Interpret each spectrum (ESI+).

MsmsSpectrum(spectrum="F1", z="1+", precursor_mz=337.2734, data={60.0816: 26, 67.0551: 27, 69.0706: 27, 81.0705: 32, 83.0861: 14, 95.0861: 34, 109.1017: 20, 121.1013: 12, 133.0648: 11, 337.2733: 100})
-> Probably MG 18:2, C21H38O4, as [M+H-H2O]+. Estimated probability 0.88. Retention time: 173 s.
Peaks: 67.0551 = C5H7+; 69.0706 = C5H9+; 81.0705 = C6H9+; 83.0861 = C6H11+; 95.0861 = C7H11+; 109.1017 = C8H13+; 121.1013 = C9H13+; 133.0648 = C9H9O+; 337.2733 = C21H37O3+ (precursor)

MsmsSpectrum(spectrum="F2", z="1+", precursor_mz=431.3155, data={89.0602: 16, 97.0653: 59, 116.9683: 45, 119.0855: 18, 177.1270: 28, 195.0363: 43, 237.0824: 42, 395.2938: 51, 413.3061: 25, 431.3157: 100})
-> [M+H]+ of C27H42O4; probably CC(CCCC(C)C1CCC2C3C(O)CC4=CC(=O)CCC4(C)C3CCC12C)C(=O)O or a near isomer. Estimated probability 0.80. Retention time: 174 s.
Peaks: 97.0653 = C6H9O+; 119.0855 = C9H11+; 177.1270 = C12H17O+; 413.3061 = C27H41O3+ (H2O lost); 431.3157 = C27H43O4+ (precursor)
Possible structures for C27H42O4 [M+H]+ (probability): 0.37 CC(CCCC(C)C1CCC2C3C(O)CC4=CC(=O)CCC4(C)C3CCC12C)C(=O)O; 0.05 CC(CCCC(C)C1C(O)CC2C3CC=C4CC(=O)CCC4(C)C3CCC21C)C(=O)O; 0.04 CC(CCCC(C)C1(O)CCC2C3CCC4=CC(=O)CCC4(C)C3CCC21C)C(=O)O; 0.04 CC(CCCC(C)C1CCC2C3CCC4=CC(=O)C(O)CC4(C)C3CCC12C)C(=O)O; 0.50 none of these

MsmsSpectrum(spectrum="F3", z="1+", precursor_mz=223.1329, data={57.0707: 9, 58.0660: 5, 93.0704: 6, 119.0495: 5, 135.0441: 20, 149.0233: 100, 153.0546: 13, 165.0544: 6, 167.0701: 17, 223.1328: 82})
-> Likely formula C13H18O3 ([M+H]+, ion C13H19O3+). Retention time: 174 s.

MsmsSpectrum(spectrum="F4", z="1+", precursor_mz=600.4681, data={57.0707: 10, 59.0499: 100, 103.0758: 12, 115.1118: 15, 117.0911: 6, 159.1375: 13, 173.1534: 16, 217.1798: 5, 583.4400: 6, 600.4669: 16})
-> Likely formula C30H62O10 ([M+NH4]+, ion C30H66NO10+). Estimated probability 0.84. Retention time: 175 s.
Peaks: 57.0707 = C4H9+; 59.0499 = C3H7O+; 103.0758 = C5H11O2+; 115.1118 = C7H15O+; 117.0911 = C6H13O2+; 159.1375 = C9H19O2+; 173.1534 = C10H21O2+; 217.1798 = C12H25O3+; 600.4669 = C30H66NO10+ (precursor)

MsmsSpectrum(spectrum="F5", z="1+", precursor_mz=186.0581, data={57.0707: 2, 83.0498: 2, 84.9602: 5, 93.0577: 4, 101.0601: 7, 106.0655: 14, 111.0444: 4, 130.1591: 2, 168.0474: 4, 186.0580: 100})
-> Ion formula probably C8H12NO2S+. The call may need more than this one scan. Estimated probability 0.60. Retention time: 176 s.
Peaks: 57.0707 = C4H9+; 83.0498 = C5H7O+; 93.0577 = C6H7N+•; 101.0601 = C5H9O2+ (C3H3NS lost); 106.0655 = C7H8N+ (CH4O2S lost); 111.0444 = C6H7O2+ (C2H5NS lost); 168.0474 = C8H10NOS+ (H2O lost); 186.0580 = C8H12NO2S+ (precursor)

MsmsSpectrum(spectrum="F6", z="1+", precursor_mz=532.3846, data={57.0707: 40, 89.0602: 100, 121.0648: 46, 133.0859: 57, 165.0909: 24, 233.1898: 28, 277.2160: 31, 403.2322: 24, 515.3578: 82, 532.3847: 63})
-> Likely CC(C)(C)CC(C)(C)c1ccc(OCCOCCOCCOCCOCCOCCOCCO)cc1 (C28H50O8, [M+NH4]+). Estimated probability 0.75. Retention time: 176 s.
Peaks: 57.0707 = C4H9+ (piece *C(C)(C)C); 121.0648 = C8H9O+; 165.0909 = C10H13O2+; 233.1898 = C16H25O+ (piece *CCOc1ccc(C(C)(C)CC(C)(C)C)cc1); 515.3578 = C28H51O8+ (NH3 lost); 532.3847 = C28H54NO8+ (precursor)
Possible structures for C28H50O8 [M+NH4]+ (probability): 0.75 CC(C)(C)CC(C)(C)c1ccc(OCCOCCOCCOCCOCCOCCOCCO)cc1; 0.25 none of these

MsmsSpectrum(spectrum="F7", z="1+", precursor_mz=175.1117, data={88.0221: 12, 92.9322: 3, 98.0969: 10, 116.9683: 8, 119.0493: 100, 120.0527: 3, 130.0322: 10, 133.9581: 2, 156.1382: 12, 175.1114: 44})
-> Ion formula probably C12H15O+. May be an in-source fragment. Estimated probability 0.79. Retention time: 176 s.
Peaks: 119.0493 = C8H7O+ (C4H8 lost); 175.1114 = C12H15O+ (precursor)

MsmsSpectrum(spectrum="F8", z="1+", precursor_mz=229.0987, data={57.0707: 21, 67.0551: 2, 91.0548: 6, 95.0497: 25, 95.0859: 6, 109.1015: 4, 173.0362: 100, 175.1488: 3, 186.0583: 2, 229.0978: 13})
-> Likely formula C11H17O3P ([M+H]+, ion C11H18O3P+). Estimated probability 0.85. Retention time: 177 s.
Peaks: 57.0707 = C4H9+; 91.0548 = C7H7+; 95.0859 = C7H11+; 109.1015 = C8H13+; 173.0362 = C7H10O3P+ (C4H8 lost); 229.0978 = C11H18O3P+ (precursor)
Possible structures for C11H17O3P [M+H]+ (probability): 0.10 (4-tert-butylphenoxy)-methylphosphinic acid, CC(C)(C)c1ccc(OP(C)(=O)O)cc1; 0.05 [butoxy(methyl)phosphoryl]oxybenzene, CCCCOP(C)(=O)Oc1ccccc1; 0.85 none of these

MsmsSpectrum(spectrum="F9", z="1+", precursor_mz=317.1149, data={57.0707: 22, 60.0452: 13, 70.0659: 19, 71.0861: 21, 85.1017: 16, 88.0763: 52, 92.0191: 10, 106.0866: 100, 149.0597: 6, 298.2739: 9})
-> Low-mass fragments fit 106.0866 C4H12NO2+, 88.0763 C4H10NO+, 85.1017 C6H13+, 71.0861 C5H11+. Retention time: 177 s.

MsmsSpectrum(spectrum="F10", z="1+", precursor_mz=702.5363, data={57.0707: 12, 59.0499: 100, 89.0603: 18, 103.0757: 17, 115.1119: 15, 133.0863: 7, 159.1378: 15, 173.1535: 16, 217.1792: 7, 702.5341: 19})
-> Likely formula C35H72O12 ([M+NH4]+, ion C35H76NO12+). Likely class: Organooxygen compounds. Estimated probability 0.82. Retention time: 178 s.
Peaks: 57.0707 = C4H9+; 59.0499 = C3H7O+; 89.0603 = C4H9O2+; 103.0757 = C5H11O2+; 115.1119 = C7H15O+; 133.0863 = C6H13O3+; 159.1378 = C9H19O2+; 173.1535 = C10H21O2+; 702.5341 = C35H76NO12+ (precursor)

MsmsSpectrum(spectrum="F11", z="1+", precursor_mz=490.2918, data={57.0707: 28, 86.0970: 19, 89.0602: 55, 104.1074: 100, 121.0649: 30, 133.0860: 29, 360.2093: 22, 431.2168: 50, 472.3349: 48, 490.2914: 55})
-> A weak lead: LPC 14:0, C22H46NO7P, [M+Na]+. Estimated probability 0.59. Retention time: 178 s.
Peaks: 57.0707 = C4H9+; 86.0970 = C5H12N+; 89.0602 = C4H9O2+; 104.1074 = C5H14NO+; 121.0649 = C8H9O+; 133.0860 = C6H13O3+; 431.2168 = C19H37NaO7P+ (C3H9N lost); 490.2914 = C22H46NNaO7P+ (precursor)

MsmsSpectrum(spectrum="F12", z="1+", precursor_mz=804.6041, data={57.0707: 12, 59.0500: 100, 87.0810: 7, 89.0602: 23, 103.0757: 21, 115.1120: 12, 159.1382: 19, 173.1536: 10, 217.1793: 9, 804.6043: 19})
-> Ion formula probably C40H86NO14+. Estimated probability 0.62. Retention time: 179 s.
Peaks: 57.0707 = C4H9+; 59.0500 = C3H7O+; 87.0810 = C5H11O+; 89.0602 = C4H9O2+; 103.0757 = C5H11O2+; 115.1120 = C7H15O+; 159.1382 = C9H19O2+; 173.1536 = C10H21O2+; 804.6043 = C40H86NO14+ (precursor)

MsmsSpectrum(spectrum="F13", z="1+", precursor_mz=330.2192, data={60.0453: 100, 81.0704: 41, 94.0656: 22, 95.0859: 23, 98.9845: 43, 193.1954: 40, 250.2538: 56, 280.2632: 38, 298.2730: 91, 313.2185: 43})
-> Precursor loses HPO3 to 250.2538. Low-mass fragments fit 95.0859 C7H11+, 94.0656 C6H8N+, 81.0704 C6H9+. Retention time: 179 s.

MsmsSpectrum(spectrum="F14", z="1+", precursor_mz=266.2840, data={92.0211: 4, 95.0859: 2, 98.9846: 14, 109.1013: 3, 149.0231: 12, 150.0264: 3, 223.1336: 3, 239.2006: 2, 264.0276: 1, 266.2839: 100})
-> Low-mass fragments fit 109.1013 C8H13+, 95.0859 C7H11+. Retention time: 180 s.

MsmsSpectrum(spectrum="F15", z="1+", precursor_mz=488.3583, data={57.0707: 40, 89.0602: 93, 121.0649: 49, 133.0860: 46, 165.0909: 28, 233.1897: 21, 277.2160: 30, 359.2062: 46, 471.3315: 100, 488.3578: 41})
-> The ion is C26H50NO7+. Likely class: Benzene and substituted derivatives. Estimated probability 1.00. Retention time: 180 s.
Peaks: 57.0707 = C4H9+; 121.0649 = C8H9O+; 165.0909 = C10H13O2+; 488.3578 = C26H50NO7+ (precursor)

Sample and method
Organism or sample type: Homo sapiens
Mass spectrometer: Q-Exactive MS
Study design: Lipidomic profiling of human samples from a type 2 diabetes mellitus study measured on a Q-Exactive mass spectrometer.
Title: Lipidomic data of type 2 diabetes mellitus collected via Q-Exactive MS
